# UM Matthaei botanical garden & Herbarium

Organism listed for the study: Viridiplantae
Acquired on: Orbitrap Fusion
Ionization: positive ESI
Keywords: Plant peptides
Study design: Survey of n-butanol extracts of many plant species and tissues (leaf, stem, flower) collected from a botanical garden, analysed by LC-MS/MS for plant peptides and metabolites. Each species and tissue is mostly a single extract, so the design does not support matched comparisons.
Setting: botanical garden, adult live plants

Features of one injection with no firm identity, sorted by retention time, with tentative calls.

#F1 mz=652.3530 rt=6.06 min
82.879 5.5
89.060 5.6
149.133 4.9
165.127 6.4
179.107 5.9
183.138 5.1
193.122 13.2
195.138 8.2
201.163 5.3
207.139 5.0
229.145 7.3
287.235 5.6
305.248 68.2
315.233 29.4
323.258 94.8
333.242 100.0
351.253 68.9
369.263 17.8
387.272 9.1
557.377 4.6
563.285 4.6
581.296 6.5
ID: By mass alone: 89.060 C4H9O2+.

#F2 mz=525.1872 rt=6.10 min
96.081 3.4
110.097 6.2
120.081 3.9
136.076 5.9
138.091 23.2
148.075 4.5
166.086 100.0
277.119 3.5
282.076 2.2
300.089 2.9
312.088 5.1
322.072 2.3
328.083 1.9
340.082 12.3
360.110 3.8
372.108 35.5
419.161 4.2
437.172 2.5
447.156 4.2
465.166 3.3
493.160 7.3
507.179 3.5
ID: Main product ions: 372.108 C19H18NO7+, 340.082 C18H14NO6+, 166.086 C9H12NO2+, 138.091 C8H12NO+. Tentative composition C27H29N2O9+.

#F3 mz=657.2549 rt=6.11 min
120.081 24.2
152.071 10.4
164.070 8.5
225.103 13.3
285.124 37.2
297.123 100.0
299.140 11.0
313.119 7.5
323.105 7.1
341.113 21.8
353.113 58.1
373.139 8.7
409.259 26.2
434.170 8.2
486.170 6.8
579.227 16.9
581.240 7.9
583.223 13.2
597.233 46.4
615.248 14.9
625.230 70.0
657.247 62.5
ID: Losses from the precursor: CH4O to 625.230. By mass alone: 152.071 C8H10NO2+, 120.081 C8H10N+. Commonly read as 120.081 (phenylalanine immonium), though other structures fit.

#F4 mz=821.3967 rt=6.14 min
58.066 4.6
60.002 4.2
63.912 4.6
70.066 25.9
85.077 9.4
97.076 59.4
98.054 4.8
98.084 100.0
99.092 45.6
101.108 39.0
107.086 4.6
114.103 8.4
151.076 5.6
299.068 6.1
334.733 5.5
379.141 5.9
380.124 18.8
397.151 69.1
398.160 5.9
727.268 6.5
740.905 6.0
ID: Main product ions: 99.092 C5H11N2+, 97.076 C5H9N2+. Tentatively COC1C=COC2(C)Oc3c(C)c(O)c4c(c3C2=O)C(=O)C(C=NN2CCN(C)CC2)=C(NC(=O)C(C)=CC=CC(C)C(O)C(C)C(O)C(C)C(OC(C)=O)C1C)C4=O (C43H56N4O12, [M+H]+). Class: Naphthofurans.
Structure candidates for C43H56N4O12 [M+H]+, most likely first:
COC1C=COC2(C)Oc3c(C)c(O)c4c(c3C2=O)C(=O)C(C=NN2CCN(C)CC2)=C(NC(=O)C(C)=CC=CC(C)C(O)C(C)C(O)C(C)C(OC(C)=O)C1C)C4=O 63%
not listed 37%

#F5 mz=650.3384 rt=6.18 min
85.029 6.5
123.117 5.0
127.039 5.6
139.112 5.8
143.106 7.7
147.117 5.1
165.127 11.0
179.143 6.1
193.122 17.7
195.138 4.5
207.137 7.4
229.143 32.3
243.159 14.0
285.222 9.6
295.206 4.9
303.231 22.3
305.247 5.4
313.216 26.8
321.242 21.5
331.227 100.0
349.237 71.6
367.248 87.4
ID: Likely formula C30H48O14 ([M+NH4]+, ion C30H52NO14+).

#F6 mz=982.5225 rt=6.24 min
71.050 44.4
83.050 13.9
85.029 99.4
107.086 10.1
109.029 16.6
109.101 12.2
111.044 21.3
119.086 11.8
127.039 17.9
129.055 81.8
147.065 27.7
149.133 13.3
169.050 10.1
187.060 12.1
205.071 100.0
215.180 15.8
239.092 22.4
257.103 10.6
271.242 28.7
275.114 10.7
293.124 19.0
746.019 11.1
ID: Fragment formulas: 205.071 C8H13O6+, 85.029 C4H5O2+. Tentatively C=CC(C)(CCC=C(C)CCC=C(C)CCC=C(C)COC1OC(COC(C)=O)C(OC2OC(C)C(O)C(O)C2O)C(O)C1O)OC1OC(CO)C(OC2OC(C)C(O)C(O)C2O)C(O)C1O or a related isomer (C46H76O21, [M+NH4]+). Class: Prenol lipids.
Structure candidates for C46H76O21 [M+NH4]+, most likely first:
C=CC(C)(CCC=C(C)CCC=C(C)CCC=C(C)COC1OC(COC(C)=O)C(OC2OC(C)C(O)C(O)C2O)C(O)C1O)OC1OC(CO)C(OC2OC(C)C(O)C(O)C2O)C(O)C1O 22%
not listed 78%

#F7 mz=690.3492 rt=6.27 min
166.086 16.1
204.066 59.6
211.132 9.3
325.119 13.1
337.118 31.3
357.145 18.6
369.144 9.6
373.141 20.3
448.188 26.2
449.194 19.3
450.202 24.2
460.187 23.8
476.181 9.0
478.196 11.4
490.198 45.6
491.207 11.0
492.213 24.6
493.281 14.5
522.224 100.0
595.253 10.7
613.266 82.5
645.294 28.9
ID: Tentative composition C37H48N5O8+.

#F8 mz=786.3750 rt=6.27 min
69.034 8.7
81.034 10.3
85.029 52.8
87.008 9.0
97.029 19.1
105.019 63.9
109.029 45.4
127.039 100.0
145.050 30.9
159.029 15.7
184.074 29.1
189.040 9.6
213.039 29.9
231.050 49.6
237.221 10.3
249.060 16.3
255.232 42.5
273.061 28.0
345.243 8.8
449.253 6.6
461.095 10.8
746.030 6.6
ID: Tentative composition C34H60NO19+.

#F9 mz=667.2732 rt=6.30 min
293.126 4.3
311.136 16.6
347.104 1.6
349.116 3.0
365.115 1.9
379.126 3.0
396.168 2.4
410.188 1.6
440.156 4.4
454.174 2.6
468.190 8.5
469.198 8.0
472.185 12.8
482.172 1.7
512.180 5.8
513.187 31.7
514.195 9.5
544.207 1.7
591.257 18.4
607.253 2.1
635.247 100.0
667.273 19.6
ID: Losses from the precursor: CH4O to 635.247. Assigned ions: 635.247 C34H36N4NaO7+, 591.257 C33H36N4NaO5+. Likely formula C35H40N4O8 ([M+Na]+, ion C35H40N4NaO8+). Class: Tetrapyrroles and derivatives.
Structure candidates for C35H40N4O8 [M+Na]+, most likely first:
C=CC1=C(C)C(Cc2[nH]c(C3c4[nH]c(Cc5[nH]c(C=O)c(C)c5CCO)c(C)c4C(=O)C3C(=O)OC)c(CCC(=O)O)c2C)NC1=O 25%
not listed 75%

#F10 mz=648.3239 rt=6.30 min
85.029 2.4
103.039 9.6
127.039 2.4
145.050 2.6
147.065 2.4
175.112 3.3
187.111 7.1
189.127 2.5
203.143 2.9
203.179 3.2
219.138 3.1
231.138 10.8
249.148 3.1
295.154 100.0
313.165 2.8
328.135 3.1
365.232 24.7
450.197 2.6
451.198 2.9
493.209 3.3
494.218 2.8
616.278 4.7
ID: Tentative composition C30H50NO14+. A better scan would help confirm this.

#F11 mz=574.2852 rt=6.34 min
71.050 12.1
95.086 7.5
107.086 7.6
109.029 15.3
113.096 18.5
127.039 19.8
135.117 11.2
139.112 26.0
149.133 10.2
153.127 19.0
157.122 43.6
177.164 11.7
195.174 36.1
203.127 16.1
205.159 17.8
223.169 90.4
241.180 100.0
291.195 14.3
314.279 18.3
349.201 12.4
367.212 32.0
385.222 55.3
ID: Tentative composition C27H44NO12+.

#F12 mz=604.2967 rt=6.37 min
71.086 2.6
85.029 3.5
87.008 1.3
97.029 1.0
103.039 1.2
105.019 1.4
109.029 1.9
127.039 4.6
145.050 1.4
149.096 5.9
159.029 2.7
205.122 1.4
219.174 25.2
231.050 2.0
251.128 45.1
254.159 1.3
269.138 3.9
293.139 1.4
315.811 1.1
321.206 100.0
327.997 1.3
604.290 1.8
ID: Tentative formulas, best first: C28H46NO13+ (83% of fragment height). If right, neutral C28H42O13, [M+NH4]+. Assuming C28H46NO13+: fragment formulas: 321.206 C19H29O4+, 251.128 C14H19O4+, 219.174 C15H23O+, 149.096 C10H13O+, 127.039 C6H7O3+.

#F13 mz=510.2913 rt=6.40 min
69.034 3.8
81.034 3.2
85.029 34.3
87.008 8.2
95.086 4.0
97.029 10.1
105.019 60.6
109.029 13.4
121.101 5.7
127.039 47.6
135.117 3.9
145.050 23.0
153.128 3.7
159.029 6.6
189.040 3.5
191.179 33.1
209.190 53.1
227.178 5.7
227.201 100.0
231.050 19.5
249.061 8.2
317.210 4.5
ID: Tentative formulas, best first: C23H44NO11+ (89% of fragment height). If right, neutral C23H40O11, [M+NH4]+. Assuming C23H44NO11+: main product ions: 227.201 C14H27O2+, 209.190 C14H25O+, 127.039 C6H7O3+, 105.019 C3H5O4+.

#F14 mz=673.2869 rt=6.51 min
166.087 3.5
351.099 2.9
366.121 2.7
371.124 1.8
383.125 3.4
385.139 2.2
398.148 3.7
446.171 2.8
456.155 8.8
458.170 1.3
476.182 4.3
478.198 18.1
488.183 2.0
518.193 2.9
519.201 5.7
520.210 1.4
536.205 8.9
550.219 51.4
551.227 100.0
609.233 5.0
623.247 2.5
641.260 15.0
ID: Losses from the precursor: CH4O to 641.260. Likely formula C36H40N4O9 ([M+H]+, ion C36H41N4O9+). Class: Tetrapyrroles and derivatives.

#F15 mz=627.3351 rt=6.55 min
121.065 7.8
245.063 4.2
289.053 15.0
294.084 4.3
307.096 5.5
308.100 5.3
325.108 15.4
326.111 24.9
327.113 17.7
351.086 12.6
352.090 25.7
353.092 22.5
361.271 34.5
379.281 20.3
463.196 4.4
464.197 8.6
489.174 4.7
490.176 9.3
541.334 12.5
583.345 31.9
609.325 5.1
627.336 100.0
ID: Losses from the precursor: H2O to 609.325, CO2 to 583.345, C3H2O3 to 541.334. Likely formula C30H52O12 ([M+Na]+, ion C30H52NaO12+). A better scan would help confirm this.
